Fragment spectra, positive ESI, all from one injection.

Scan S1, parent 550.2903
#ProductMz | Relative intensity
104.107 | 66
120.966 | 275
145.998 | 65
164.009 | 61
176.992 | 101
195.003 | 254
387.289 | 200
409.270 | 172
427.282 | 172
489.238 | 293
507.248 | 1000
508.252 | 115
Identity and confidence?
Likely the lipid LPE 22:5 (C27H46NO7P, [M+Na]+). RT = 409 s.
Fragment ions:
  104.107 C5H14NO+
  145.998 C2H6NNaO3P+
  164.009 C2H8NNaO4P+
  176.992 C3H7NaO5P+
  195.003 C3H9NaO6P+
  387.289 C25H39O3+ (loss of C2H7NNaO4P)
  409.270 C25H38NaO3+ (loss of C2H8NO4P)
  489.238 C25H39NaO6P+ (loss of C2H7NO)
  507.248 C25H41NaO7P+ (loss of C2H5N)

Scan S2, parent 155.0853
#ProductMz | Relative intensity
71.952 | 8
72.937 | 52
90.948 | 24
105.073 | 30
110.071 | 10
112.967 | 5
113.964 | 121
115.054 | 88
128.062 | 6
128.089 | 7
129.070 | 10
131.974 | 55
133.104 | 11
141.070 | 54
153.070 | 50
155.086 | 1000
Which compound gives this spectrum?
Ion formula probably C12H11+. This spectrum alone may not be enough to confirm it. RT = 340 s

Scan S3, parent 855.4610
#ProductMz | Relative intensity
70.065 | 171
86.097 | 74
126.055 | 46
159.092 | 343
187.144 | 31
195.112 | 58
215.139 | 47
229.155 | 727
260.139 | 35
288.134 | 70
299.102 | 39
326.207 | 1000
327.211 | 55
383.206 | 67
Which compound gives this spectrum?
Fragments with one fitting formula: 159.092 C10H11N2+, 86.097 C5H12N+, 70.065 C4H8N+. RT = 232 s

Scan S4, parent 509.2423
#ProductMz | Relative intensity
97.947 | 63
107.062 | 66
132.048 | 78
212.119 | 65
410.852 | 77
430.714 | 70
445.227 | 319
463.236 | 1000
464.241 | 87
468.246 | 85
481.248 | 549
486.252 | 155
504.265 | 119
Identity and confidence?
Precursor loses CO to 481.248, CH2O2 to 463.236, CH2O2 + H2O to 445.227. RT = 293 s

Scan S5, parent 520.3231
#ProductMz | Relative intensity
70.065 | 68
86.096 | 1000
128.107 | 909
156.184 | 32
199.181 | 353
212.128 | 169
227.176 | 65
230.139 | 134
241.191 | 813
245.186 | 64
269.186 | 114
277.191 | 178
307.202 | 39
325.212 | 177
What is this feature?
Candidate ion formulas, none certain: C24H46N3O9+ 0.26. Fragments with one fitting formula: 128.107 C7H14NO+, 86.096 C5H12N+, 70.065 C4H8N+. RT = 242 s

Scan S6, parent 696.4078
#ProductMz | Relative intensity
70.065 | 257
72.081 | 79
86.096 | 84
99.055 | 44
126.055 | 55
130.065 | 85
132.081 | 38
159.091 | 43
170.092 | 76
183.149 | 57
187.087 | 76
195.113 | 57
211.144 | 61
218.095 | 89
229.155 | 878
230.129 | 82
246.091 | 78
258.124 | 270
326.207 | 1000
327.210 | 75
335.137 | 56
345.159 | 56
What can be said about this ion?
Ion formula probably C36H54N7O7+. RT = 246 s.
Fragment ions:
  70.065 C4H8N+
  72.081 C4H10N+
  86.096 C5H12N+
  99.055 C4H7N2O+
  126.055 C6H8NO2+
  130.065 C9H8N+
  159.091 C10H11N2+
  170.092 C7H12N3O2+
  183.149 C10H19N2O+
  187.087 C11H11N2O+
  195.113 C10H15N2O2+
  211.144 C11H19N2O2+
  218.095 C16H12N+
  229.155 C11H21N2O3+
  230.129 C13H16N3O+
  246.091 C17H12NO+
  258.124 C14H16N3O2+
  326.207 C16H28N3O4+

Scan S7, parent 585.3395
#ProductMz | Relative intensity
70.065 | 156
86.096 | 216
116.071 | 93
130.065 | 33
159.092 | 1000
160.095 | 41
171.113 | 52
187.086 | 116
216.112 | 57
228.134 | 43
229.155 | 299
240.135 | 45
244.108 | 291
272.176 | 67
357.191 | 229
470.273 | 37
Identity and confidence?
Ion formula probably C30H45N6O6+. RT = 241 s.
Fragment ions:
  70.065 C4H8N+
  86.096 C5H12N+
  116.071 C5H10NO2+
  159.092 C10H11N2+
  171.113 C8H15N2O2+
  187.086 C11H11N2O+
  216.112 C12H14N3O+
  228.134 C10H18N3O3+
  229.155 C11H21N2O3+
  244.108 C13H14N3O2+
  272.176 C16H22N3O+
  357.191 C19H25N4O3+

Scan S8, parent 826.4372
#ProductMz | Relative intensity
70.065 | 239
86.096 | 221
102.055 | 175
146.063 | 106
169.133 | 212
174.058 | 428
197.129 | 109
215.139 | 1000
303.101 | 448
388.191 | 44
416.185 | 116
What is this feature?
Fragments with one fitting formula: 169.133 C9H17N2O+, 102.055 C4H8NO2+, 86.096 C5H12N+, 70.065 C4H8N+. RT = 262 s

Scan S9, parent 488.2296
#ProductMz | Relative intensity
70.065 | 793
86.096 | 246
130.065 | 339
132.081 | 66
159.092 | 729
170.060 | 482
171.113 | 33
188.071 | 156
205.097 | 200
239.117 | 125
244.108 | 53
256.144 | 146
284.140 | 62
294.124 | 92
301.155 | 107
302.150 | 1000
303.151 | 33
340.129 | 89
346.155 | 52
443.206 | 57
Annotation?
[M+H]+ of C27H29N5O4; probably NC(Cc1c[nH]c2ccccc12)C(=O)N1CCCC1C(=O)NC(Cc1c[nH]c2ccccc12)C(=O)O or a near isomer. RT = 236 s.
Possible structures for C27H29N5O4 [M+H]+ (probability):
  NC(Cc1c[nH]c2ccccc12)C(=O)N1CCCC1C(=O)NC(Cc1c[nH]c2ccccc12)C(=O)O 0.73
  something else 0.27
Fragment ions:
  70.065 C4H8N+
  86.096 C5H12N+
  130.065 C9H8N+
  132.081 C9H10N+
  159.092 C10H11N2+
  170.060 C11H8NO+
  188.071 C11H10NO2+
  205.097 C11H13N2O2+
  239.117 C15H15N2O+
  244.108 C13H14N3O2+
  256.144 C15H18N3O+
  284.140 C16H18N3O2+
  294.124 C17H16N3O2+ (loss of C10H14N2O2)
  301.155 C17H21N2O3+ (loss of C10H9N3O)
  302.150 C16H20N3O3+ (loss of C11H10N2O)
  340.129 C18H18N3O4+ (loss of C9H12N2)
  346.155 C21H20N3O2+ (loss of C6H10N2O2)

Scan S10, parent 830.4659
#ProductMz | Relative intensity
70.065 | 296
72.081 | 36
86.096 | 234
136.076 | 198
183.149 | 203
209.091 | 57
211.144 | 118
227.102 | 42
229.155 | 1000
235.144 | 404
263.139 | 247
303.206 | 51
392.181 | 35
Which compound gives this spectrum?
Fragments with one fitting formula: 136.076 C8H10NO+, 86.096 C5H12N+, 70.065 C4H8N+. RT = 230 s

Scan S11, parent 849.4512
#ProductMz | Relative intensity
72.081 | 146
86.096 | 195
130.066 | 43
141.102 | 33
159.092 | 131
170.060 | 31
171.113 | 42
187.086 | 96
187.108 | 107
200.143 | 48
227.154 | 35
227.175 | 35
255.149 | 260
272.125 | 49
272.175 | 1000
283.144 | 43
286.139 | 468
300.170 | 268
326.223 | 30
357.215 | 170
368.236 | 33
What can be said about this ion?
Tentatively CCC(C)C(NC(=O)C(N)Cc1c[nH]c2ccccc12)C(=O)NC(CC(C)C)C(=O)NCC(=O)NC(CC(=O)O)C(=O)NC(C(=O)NC(Cc1ccccc1)C(=O)O)C(C)C or a related isomer (C43H60N8O10, [M+H]+). Likely class: Polypeptides. RT = 264 s.
Fragment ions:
  72.081 C4H10N+
  86.096 C5H12N+
  130.066 C9H8N+
  159.092 C10H11N2+
  171.113 C8H15N2O2+
  187.086 C11H11N2O+
  187.108 C8H15N2O3+
  200.143 C14H18N+
  255.149 C16H19N2O+
  272.125 C12H14N7O+
  272.175 C16H22N3O+
  283.144 C17H19N2O2+
  286.139 C12H20N3O5+
  300.170 C17H22N3O2+
  357.215 C17H25N8O+

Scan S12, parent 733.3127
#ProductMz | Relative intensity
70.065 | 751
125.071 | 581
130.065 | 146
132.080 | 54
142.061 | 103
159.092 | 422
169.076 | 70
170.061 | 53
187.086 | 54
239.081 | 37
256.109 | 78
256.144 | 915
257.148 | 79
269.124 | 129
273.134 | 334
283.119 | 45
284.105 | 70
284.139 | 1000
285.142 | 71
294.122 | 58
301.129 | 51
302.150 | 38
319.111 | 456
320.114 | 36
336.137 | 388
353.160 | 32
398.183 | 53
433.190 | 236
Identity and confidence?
Ion C36H45N8O7S+, likely [M+H]+ of C36H44N8O7S; structure open. RT = 244 s.
Possible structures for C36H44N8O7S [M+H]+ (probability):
  CSCCC(NC(=O)C(Cc1ccc(O)cc1)NC(=O)C(Cc1cnc[nH]1)NC(=O)C(Cc1c[nH]c2ccccc12)NC(=O)C1CCCN1)C(=O)O (in silico) 0.11
  CSCCC1NC(=O)C(CC(N)=O)NC(=O)C(C(C)O)N(C)C(=O)C(Cc2c[nH]c3ccccc23)NC(=O)C(Cc2c[nH]c3ccccc23)NC1=O (in silico) 0.03
  something else 0.86
Fragment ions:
  70.065 C4H8N+
  125.071 C6H9N2O+
  130.065 C9H8N+
  132.080 C9H10N+
  142.061 C5H8N3O2+
  159.092 C10H11N2+
  170.061 C11H8NO+
  187.086 C11H11N2O+
  269.124 C11H17N4O4+

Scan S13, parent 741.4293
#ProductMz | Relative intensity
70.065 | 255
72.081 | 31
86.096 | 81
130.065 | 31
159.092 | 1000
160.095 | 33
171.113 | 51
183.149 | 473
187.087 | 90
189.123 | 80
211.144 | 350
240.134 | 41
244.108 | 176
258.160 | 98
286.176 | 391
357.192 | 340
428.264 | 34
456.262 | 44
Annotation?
Ion formula probably C37H57N8O8+. RT = 236 s.
Fragment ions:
  70.065 C4H8N+
  86.096 C5H12N+
  159.092 C10H11N2+
  171.113 C8H15N2O2+
  183.149 C10H19N2O+
  187.087 C11H11N2O+
  189.123 C8H17N2O3+
  211.144 C11H19N2O2+
  240.134 C11H18N3O3+
  244.108 C13H14N3O2+
  258.160 C15H20N3O+
  286.176 C13H24N3O4+

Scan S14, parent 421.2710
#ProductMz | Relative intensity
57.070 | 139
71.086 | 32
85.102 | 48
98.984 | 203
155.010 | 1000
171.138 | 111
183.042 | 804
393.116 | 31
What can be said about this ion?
Candidate ion formulas, none certain: C21H42O6P+ 0.69; C26H38NaO3+ 0.16. Top candidate: [M+H]+ of C21H41O6P. If C21H42O6P+: fragment formulas: 183.042 C5H12O5P+, 171.138 C10H19O2+, 155.010 C3H8O5P+, 98.984 H4O4P+, 85.102 C6H13+, 57.070 C4H9+. RT = 417 s

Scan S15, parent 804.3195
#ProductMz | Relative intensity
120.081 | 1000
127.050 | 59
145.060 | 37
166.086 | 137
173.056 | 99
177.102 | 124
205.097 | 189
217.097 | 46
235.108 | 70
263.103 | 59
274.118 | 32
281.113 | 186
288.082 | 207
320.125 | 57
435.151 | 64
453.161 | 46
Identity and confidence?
Tentatively NC(Cc1ccccc1)C(=O)NCC(=O)NC(Cc1ccccc1)C(=O)NC(CC(=O)O)C(=O)NCC(=O)NC(CC(=O)O)C(=O)NC(Cc1ccccc1)C(=O)O or a related isomer (C39H45N7O12, [M+H]+). RT = 227 s.
Possible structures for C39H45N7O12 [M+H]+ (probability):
  NC(Cc1ccccc1)C(=O)NCC(=O)NC(Cc1ccccc1)C(=O)NC(CC(=O)O)C(=O)NCC(=O)NC(CC(=O)O)C(=O)NC(Cc1ccccc1)C(=O)O 0.31
  something else 0.69
Fragment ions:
  120.081 C8H10N+
  127.050 C5H7N2O2+
  166.086 C9H12NO2+
  173.056 C6H9N2O4+
  177.102 C10H13N2O+
  205.097 C11H13N2O2+
  217.097 C12H13N2O2+
  235.108 C12H15N2O3+
  263.103 C13H15N2O4+
  281.113 C13H17N2O5+
  288.082 C10H14N3O7+
  453.161 C19H25N4O9+

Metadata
Species named by the depositors: Mammalia
Acquired on: Q Exactive
Extract: 50% methanol
Material: in vitro digested food
Method: LC-MS/MS, Q Exactive, DDA
Dataset: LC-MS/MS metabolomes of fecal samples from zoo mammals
